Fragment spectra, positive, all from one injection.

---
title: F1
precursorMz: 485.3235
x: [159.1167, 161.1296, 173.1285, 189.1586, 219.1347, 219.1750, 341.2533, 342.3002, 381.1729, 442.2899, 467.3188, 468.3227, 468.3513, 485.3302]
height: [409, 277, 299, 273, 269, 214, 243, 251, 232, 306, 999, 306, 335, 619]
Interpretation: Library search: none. Formula: undetermined. By mass alone: 159.1167 C12H15+. RT 5.1 min.

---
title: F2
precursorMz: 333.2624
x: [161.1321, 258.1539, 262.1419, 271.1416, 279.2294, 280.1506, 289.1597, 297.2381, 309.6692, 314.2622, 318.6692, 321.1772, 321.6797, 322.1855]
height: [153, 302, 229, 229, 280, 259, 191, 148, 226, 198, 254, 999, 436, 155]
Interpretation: Tentative composition C18H37O5+. This scan alone may not settle the call. Some main peaks are unassigned, so the spectrum may be mixed. RT 5.1 min.

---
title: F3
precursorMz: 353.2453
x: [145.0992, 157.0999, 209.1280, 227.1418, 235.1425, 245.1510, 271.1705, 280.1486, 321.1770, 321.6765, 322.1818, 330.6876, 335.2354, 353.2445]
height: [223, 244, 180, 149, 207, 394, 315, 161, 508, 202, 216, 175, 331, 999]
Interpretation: Tentative composition C24H33O2+. RT 5.2 min.

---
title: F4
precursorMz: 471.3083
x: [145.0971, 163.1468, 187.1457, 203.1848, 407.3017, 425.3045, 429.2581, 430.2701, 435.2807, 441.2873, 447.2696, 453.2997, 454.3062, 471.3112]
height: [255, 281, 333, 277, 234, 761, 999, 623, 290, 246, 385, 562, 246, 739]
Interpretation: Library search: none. Formula: undetermined. Mass differences fit C3H6 to 429.2581. By mass alone: 163.1468 C12H19+. RT 5.2 min.

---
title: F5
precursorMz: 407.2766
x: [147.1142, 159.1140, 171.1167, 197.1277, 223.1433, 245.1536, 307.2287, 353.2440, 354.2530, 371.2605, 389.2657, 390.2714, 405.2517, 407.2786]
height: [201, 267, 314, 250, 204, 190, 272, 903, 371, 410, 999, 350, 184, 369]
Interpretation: Ion formula C24H39O5+; adduct and structure open. RT 5.2 min.

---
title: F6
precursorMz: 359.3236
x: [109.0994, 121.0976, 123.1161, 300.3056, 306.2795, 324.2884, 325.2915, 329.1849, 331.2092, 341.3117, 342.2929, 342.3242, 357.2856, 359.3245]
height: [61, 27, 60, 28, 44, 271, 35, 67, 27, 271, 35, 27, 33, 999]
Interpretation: Tentative composition C20H43N2O3+. This scan alone may not settle the call. Confidence 0.80. RT 5.2 min.
Annotated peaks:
- 109.0994 C8H13+
- 123.1161 C9H15+
- 324.2884 C20H38NO2+ (loss of H2O + NH3)
- 341.3117 C20H41N2O2+ (loss of H2O)
- 359.3245 precursor
Structure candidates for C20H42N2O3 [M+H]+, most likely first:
- NCCCCNC(=O)CCCCCCCCC(O)CCCCCCO (in silico): 0.06
- NCCCCNC(=O)CCCCCCCC(O)CCCCCCCO (in silico): 0.05
- something else: 0.89

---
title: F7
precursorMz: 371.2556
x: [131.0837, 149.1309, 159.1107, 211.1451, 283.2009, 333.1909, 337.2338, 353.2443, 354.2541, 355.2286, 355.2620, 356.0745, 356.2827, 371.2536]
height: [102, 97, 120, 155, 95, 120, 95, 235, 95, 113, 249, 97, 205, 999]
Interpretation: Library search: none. Formula: undetermined. Mass differences fit H2O to 353.2443. By mass alone: 149.1309 C11H17+. RT 5.2 min.

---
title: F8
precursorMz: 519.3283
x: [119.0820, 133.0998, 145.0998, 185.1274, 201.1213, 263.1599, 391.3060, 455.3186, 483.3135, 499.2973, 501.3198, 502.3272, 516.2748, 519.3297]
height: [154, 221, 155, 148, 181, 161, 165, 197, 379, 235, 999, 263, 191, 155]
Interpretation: Tentative composition C30H47O7+. RT 5.2 min.

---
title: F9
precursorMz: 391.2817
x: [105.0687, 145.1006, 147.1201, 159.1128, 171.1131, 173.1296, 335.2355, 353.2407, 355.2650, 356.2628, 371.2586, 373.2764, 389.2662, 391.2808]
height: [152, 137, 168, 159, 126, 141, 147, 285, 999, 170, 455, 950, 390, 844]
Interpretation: Ion formula C24H39O4+; adduct and structure open. This scan alone may not settle the call. RT 5.2 min.

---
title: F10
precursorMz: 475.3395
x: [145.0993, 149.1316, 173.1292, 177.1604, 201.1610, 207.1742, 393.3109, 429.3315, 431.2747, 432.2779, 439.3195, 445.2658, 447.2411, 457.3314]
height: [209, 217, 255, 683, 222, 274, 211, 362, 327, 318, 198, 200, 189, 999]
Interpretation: Ion formula C29H47O5+; adduct and structure open. This scan alone may not settle the call. RT 5.2 min.

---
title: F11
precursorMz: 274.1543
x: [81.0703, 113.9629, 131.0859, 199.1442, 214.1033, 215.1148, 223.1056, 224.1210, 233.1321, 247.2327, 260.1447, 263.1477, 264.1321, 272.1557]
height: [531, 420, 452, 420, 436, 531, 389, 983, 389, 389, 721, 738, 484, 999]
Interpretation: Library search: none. Formula: undetermined. By mass alone: 81.0703 C6H9+. RT 5.2 min.

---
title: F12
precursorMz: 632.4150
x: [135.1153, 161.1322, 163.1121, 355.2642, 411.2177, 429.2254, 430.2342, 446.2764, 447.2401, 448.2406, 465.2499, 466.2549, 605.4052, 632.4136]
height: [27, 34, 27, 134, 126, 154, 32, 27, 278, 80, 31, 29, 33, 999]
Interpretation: Tentative composition C36H58NO8+. This scan alone may not settle the call. RT 5.3 min.

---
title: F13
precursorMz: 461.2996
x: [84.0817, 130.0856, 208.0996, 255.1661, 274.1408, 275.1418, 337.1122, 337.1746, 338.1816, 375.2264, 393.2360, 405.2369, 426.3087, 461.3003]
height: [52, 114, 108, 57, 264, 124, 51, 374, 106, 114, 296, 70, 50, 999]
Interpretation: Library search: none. Formula: undetermined. Mass differences fit C4H8 to 405.2369, C5H8 to 393.2360. RT 5.3 min.

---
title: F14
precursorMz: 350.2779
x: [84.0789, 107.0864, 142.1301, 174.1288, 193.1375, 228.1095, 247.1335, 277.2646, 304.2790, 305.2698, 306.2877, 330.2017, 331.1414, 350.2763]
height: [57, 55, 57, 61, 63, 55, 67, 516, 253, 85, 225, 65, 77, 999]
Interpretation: Ion formula C20H36N3O2+; adduct and structure open. This scan alone may not settle the call. RT 5.3 min.

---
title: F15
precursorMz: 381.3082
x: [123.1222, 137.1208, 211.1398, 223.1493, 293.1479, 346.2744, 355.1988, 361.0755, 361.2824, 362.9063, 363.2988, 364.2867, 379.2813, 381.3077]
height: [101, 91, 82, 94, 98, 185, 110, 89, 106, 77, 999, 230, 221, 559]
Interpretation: Ion C22H41N2O3+, likely [M+H]+ of C22H40N2O3; structure open. This scan alone may not settle the call. Confidence 0.73. RT 5.4 min.
Annotated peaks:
- 363.2988 C22H39N2O2+ (loss of H2O)
- 381.3077 precursor

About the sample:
Organism: Mus musculus
Acquired on: maXis
Preparation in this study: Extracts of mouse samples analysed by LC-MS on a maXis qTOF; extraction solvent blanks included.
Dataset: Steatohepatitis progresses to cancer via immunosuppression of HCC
